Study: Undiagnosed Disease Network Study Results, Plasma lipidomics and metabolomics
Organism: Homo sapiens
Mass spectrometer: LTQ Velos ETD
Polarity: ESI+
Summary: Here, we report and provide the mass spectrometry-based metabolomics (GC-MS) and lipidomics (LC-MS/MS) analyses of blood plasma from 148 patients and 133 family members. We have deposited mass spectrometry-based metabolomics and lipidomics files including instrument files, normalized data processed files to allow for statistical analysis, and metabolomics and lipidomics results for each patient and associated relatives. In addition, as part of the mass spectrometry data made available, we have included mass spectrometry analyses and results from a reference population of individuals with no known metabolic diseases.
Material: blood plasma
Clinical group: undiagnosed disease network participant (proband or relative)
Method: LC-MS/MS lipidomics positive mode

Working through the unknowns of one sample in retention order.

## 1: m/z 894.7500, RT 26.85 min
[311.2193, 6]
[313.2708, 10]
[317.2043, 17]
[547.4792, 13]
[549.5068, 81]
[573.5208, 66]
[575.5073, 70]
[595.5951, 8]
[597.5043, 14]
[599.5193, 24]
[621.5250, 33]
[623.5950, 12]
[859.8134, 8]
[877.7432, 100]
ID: Ion formula probably C57H100NO6+.

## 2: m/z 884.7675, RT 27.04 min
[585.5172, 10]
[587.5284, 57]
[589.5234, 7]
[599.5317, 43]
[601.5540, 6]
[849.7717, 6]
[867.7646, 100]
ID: The ion is C56H102NO6+. Class: Glycerolipids. A better scan would help confirm this.
Peaks: m/z 587.5284 C38H69NO3+•; m/z 601.5540 C40H73O3+; m/z 867.7646 C56H101NO5+•

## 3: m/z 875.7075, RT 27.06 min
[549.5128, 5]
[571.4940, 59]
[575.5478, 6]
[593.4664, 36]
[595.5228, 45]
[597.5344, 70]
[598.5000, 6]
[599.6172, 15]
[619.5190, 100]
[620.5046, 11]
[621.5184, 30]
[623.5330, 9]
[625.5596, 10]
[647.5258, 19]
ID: The ion is C55H96NaO6+. A better scan would help confirm this.

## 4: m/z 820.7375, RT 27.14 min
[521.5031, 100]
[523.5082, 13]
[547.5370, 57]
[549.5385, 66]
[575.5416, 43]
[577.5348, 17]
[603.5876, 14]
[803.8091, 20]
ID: Ion formula probably C51H98NO6+. A better scan would help confirm this.

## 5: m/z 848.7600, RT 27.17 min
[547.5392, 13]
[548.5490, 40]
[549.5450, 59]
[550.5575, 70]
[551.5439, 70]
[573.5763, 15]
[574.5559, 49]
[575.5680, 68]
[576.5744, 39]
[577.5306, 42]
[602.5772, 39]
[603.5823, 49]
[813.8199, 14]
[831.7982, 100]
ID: Ion formula probably C53H100NO6+. What was isolated is the M+2 isotope of that ion.

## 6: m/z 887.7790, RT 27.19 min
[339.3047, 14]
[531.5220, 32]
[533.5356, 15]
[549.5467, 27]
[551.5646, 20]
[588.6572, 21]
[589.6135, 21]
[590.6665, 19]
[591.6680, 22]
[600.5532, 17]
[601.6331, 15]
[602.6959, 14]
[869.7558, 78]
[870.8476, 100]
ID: The ion is C55H103N2O6+. This ion alone may not settle the call.

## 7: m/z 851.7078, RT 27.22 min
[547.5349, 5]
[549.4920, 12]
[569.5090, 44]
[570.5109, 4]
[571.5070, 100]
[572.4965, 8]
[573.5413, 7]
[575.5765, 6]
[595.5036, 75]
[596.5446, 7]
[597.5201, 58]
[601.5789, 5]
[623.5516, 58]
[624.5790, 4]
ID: Ion formula probably C53H96NaO6+.
Peaks: m/z 575.5765 C39H75O2+; m/z 595.5036 C38H68NaO3+; m/z 597.5201 C38H70NaO3+; m/z 601.5789 C37H77O5+

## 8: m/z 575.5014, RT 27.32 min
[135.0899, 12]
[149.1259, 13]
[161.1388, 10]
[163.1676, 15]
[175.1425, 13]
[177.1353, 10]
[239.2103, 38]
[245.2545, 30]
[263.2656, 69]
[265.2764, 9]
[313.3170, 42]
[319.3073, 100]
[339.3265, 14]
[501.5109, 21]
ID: The ion is C37H67O4+. A better scan would help confirm this. Much of the strong signal is not assigned to this ion.

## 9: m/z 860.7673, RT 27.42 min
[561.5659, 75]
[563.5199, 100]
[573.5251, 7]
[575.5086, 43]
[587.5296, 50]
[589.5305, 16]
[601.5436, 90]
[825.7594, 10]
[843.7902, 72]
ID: The ion is C54H102NO6+. A better scan would help confirm this.

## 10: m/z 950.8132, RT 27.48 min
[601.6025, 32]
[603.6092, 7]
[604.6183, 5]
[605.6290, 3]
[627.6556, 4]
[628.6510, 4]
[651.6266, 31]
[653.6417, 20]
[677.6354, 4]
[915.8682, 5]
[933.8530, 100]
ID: Ion formula probably C61H108NO6+. A better scan would help confirm this. Much of the strong signal is not assigned to this ion.

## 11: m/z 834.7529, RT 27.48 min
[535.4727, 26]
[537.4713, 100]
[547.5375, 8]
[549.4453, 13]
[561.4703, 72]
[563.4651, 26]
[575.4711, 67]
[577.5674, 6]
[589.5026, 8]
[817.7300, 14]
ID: Ion formula probably C52H100NO6+. A better scan would help confirm this.

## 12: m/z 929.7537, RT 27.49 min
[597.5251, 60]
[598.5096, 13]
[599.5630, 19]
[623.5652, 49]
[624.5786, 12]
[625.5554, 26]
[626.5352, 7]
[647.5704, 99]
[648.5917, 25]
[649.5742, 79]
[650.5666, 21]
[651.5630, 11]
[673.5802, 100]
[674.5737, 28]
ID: The ion is C59H102NaO6+. Class: Glycerolipids. A better scan would help confirm this.
Peaks: m/z 597.5251 C40H69O3+; m/z 598.5096 C41H67NaO+•; m/z 599.5630 C37H75O5+; m/z 647.5704 C43H76NaO2+

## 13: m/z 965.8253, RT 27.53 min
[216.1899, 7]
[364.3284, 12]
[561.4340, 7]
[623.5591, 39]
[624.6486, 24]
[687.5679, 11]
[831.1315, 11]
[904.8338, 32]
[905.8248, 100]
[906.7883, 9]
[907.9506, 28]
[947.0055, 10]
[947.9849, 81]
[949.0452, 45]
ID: Ion formula probably C61H109N2O6+. This ion alone may not settle the call.

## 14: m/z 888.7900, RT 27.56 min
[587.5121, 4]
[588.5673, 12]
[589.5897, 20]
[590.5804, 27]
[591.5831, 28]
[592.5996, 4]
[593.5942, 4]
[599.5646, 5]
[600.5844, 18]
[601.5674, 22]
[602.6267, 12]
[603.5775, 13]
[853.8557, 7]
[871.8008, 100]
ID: Ion formula probably C56H104NO6+. What was isolated is the M+2 isotope of that ion.

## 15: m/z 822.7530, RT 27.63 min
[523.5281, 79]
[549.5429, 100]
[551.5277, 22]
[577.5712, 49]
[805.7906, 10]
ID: Ion formula probably C51H100NO6+. A better scan would help confirm this.

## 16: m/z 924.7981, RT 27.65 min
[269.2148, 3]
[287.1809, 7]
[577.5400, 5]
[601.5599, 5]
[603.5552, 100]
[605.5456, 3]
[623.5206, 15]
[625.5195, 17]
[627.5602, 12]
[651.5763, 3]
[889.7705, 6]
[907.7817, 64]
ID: Ion formula probably C59H106NO6+.
Peaks: m/z 603.5552 C36H75O6+; m/z 625.5195 C41H69O4+; m/z 627.5602 C41H73NO3+•

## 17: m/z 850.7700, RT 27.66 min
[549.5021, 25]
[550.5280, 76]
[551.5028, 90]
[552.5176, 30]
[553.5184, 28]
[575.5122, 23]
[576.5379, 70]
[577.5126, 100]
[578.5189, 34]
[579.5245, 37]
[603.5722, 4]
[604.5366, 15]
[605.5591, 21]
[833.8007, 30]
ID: Ion formula probably C53H102NO6+. What was isolated is the M+2 isotope of that ion.

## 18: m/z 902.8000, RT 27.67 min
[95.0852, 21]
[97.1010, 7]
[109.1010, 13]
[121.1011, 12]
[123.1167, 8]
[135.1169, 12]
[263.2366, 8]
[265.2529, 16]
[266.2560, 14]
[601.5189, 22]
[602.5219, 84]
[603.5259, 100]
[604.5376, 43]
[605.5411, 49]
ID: By mass alone: 135.1169 C10H15+, 123.1167 C9H15+, 121.1011 C9H13+, 109.1010 C8H13+, 97.1010 C7H13+, 95.0852 C7H11+.

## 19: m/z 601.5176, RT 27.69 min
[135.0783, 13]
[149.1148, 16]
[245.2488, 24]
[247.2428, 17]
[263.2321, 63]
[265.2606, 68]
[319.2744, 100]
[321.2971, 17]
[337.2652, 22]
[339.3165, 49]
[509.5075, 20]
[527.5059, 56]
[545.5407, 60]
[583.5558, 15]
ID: Ion formula probably C39H69O4+. Much of the strong signal is not assigned to this ion.

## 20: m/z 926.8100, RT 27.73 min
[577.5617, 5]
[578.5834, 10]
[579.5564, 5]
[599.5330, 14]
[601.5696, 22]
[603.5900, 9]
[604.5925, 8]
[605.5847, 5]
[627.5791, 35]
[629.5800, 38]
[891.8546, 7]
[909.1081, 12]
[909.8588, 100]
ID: Ion formula probably C59H108NO6+. A better scan would help confirm this. Much of the strong signal is not assigned to this ion.

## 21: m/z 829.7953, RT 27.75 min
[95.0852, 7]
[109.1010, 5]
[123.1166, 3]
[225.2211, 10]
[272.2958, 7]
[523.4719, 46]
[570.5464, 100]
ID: By mass alone: 109.1010 C8H13+, 95.0852 C7H11+.

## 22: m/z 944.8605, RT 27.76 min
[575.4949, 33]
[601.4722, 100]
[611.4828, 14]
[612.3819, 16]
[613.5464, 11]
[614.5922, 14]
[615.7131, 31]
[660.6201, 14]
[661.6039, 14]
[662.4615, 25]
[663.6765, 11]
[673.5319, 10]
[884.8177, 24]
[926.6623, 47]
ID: Ion formula probably C60H114NO6+.

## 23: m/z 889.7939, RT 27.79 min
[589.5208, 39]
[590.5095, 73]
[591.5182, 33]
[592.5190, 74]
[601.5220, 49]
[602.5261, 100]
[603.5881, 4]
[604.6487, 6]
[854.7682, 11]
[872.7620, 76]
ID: Ion formula probably C55H105N2O6+. This ion alone may not settle the call.

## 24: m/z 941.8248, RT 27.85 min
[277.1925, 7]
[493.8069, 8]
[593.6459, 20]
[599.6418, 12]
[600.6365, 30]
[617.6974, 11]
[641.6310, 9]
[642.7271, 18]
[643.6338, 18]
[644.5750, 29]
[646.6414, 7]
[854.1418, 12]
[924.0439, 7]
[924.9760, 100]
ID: The ion is C59H109N2O6+. This ion alone may not settle the call.

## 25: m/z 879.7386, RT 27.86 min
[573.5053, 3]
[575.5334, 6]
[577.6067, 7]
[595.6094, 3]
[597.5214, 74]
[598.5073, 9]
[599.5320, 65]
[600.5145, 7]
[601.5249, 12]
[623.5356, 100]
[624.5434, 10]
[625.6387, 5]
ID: C55H100NaO6+; most likely C55H100O6 as [M+Na]+. No structure assigned. Class: Glycerolipids. A better scan would help confirm this.
Peaks: m/z 623.5356 C40H72NaO3+

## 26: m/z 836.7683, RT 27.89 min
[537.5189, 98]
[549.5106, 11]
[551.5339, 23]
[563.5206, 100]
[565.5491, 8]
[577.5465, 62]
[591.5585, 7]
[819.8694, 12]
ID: The ion is C52H102NO6+. A better scan would help confirm this.

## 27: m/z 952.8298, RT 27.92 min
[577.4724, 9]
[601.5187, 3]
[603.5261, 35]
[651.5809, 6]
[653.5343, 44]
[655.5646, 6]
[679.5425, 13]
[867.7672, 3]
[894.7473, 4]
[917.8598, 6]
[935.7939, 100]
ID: The ion is C61H110NO6+. A better scan would help confirm this.

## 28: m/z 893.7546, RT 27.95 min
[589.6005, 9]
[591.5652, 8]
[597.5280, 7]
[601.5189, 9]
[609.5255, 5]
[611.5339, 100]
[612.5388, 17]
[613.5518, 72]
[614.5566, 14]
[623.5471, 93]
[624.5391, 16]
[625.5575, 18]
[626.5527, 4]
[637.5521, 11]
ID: The ion is C56H102NaO6+. A better scan would help confirm this.

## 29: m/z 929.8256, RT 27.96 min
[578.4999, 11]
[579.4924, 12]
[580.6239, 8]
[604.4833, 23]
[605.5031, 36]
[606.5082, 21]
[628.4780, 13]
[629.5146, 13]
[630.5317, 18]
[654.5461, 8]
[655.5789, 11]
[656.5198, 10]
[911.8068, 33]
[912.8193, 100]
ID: Ion formula probably C58H109N2O6+. This ion alone may not settle the call.
